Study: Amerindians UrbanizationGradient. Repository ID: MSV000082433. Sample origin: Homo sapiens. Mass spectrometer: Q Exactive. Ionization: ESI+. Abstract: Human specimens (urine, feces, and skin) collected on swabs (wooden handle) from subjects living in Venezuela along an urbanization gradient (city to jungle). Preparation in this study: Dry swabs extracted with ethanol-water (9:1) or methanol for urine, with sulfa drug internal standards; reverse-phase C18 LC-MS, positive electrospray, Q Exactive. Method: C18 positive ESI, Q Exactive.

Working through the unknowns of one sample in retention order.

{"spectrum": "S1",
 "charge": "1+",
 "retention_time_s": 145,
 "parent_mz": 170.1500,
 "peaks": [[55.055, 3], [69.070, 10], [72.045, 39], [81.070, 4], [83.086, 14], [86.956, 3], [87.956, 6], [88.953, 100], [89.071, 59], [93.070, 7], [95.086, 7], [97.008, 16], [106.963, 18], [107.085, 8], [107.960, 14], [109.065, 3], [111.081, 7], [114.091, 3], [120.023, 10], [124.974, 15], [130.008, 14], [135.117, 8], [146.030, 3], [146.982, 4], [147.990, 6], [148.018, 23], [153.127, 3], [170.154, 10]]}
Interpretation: Unknown.

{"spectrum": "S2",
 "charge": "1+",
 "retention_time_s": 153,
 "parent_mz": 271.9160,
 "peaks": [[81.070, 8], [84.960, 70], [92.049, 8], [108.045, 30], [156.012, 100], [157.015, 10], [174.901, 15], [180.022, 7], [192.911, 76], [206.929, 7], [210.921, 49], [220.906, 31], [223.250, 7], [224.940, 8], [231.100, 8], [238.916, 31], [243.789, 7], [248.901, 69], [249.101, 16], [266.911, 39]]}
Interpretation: Likely inorganic or metal-containing ion. Confidence 0.80.

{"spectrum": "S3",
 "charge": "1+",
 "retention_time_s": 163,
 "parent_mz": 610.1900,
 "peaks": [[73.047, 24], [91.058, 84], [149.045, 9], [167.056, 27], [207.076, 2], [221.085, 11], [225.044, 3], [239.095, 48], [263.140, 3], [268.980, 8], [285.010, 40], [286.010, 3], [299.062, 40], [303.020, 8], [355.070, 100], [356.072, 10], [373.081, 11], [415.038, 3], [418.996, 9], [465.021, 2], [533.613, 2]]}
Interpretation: Likely siloxane background ion. Confidence 0.95.

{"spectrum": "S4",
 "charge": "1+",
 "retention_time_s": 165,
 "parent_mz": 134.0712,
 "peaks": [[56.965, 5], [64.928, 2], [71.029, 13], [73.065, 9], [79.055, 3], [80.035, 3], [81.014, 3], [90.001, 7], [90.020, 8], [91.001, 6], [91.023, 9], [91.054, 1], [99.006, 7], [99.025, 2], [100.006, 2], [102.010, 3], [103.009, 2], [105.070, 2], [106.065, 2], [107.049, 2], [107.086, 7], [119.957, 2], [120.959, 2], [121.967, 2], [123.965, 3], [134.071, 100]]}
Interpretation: Likely formula C7H7N3 ([M+H]+, ion C7H8N3+).

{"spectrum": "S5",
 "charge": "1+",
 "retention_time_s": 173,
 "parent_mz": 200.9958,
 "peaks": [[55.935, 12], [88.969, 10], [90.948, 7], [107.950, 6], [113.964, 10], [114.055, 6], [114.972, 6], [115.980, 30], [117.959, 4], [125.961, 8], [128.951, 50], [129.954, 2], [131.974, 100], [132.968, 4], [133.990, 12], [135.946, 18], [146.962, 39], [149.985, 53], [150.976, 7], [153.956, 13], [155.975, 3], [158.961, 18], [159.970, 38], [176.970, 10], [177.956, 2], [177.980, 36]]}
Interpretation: Likely inorganic or metal-containing ion. Confidence 0.80.

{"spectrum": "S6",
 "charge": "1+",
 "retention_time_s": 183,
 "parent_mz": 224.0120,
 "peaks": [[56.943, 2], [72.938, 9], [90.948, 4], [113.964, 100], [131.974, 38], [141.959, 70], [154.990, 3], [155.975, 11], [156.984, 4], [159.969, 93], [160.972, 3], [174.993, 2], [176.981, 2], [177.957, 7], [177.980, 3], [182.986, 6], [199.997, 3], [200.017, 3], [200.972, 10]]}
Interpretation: Likely inorganic or metal-containing ion. Confidence 0.80.

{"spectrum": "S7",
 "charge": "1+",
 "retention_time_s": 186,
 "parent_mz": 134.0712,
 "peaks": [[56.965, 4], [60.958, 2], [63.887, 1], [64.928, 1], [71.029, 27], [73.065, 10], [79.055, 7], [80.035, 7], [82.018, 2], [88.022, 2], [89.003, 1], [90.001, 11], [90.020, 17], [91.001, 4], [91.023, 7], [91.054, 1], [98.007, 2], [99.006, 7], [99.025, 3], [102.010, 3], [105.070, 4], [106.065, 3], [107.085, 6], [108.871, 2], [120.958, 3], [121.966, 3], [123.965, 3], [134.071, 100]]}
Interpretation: Likely formula C7H7N3 ([M+H]+, ion C7H8N3+).

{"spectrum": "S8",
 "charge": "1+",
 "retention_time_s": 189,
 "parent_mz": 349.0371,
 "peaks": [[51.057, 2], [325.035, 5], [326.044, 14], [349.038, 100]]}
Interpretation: The ion is C12H14KN4O4S+. Another ion of the same compound would help confirm this.

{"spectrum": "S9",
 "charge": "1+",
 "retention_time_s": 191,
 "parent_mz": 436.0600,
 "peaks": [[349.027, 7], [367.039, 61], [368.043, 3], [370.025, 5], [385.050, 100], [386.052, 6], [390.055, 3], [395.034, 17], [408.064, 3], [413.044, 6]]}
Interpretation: Candidate ion formulas, none certain: C21H14N3O6S+ (93% of fragment height).

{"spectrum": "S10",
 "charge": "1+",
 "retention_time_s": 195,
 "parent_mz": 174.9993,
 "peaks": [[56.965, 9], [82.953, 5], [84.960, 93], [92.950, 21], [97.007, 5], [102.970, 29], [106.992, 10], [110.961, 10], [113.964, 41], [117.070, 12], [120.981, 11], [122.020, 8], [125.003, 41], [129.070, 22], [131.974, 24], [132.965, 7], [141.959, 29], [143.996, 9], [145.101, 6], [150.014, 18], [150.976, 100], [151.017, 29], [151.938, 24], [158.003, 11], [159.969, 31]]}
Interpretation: Likely inorganic or metal-containing ion. Confidence 0.80.

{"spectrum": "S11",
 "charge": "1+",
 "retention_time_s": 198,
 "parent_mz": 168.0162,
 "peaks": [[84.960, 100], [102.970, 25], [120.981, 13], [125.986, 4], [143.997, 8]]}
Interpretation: Likely inorganic or metal-containing ion. Confidence 0.80.

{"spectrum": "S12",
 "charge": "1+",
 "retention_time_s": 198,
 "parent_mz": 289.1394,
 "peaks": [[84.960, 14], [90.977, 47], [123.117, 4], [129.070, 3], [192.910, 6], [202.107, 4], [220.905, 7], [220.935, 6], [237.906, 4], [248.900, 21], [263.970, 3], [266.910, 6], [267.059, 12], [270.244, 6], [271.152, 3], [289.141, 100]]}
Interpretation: Tentative composition C15H22NaO4+. Another ion of the same compound would help confirm this.

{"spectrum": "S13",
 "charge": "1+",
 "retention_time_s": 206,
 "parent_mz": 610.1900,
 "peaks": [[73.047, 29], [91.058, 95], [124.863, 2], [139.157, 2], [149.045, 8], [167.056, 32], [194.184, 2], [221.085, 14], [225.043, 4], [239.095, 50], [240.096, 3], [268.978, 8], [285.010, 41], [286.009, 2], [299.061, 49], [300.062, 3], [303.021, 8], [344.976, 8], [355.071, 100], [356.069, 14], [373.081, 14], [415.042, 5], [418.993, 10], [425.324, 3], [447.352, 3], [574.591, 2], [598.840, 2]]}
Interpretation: Likely siloxane background ion. Confidence 0.95.

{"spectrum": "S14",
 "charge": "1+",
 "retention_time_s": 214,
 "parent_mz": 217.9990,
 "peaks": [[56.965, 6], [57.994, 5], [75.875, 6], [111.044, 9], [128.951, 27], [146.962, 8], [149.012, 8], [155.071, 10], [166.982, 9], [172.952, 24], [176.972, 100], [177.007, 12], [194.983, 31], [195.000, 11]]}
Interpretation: Likely inorganic or metal-containing ion. Confidence 0.80.

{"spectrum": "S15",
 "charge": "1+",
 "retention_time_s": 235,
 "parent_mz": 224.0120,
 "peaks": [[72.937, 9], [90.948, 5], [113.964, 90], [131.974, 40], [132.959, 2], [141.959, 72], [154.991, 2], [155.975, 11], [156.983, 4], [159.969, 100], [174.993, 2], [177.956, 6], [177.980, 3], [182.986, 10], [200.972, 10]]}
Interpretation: Likely inorganic or metal-containing ion. Confidence 0.80.

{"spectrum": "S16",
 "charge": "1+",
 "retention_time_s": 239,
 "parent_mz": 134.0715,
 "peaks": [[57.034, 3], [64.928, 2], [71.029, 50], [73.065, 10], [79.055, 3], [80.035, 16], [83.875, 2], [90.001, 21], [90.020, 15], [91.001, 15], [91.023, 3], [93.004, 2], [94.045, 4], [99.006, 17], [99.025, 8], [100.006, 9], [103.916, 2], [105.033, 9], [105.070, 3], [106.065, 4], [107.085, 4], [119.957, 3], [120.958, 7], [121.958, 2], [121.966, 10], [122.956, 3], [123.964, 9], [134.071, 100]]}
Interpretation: Likely formula C7H7N3 ([M+H]+, ion C7H8N3+). Some main peaks are unassigned, so the spectrum may be mixed.

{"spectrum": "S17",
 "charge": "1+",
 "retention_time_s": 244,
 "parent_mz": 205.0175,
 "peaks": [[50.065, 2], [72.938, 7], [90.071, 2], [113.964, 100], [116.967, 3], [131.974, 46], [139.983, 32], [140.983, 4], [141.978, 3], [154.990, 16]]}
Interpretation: Probably not a sample metabolite as such: iron adduct ion, FeC7H9N4+. Confidence 0.87.

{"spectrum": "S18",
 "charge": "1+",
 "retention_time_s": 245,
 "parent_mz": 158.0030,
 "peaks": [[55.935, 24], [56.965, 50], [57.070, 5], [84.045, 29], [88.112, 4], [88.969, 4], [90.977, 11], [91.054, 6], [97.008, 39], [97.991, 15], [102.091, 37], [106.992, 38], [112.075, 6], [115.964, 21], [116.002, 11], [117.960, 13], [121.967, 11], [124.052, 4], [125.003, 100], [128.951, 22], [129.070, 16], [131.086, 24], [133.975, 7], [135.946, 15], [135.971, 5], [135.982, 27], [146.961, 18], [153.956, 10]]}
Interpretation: No annotation.

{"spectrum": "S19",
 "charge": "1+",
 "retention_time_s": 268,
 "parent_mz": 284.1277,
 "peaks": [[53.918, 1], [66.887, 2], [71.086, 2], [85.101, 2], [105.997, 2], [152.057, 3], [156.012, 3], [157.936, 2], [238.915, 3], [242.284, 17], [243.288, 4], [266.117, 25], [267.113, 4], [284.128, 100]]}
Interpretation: Tentative composition C17H18NO3+. This scan alone may not settle the call.
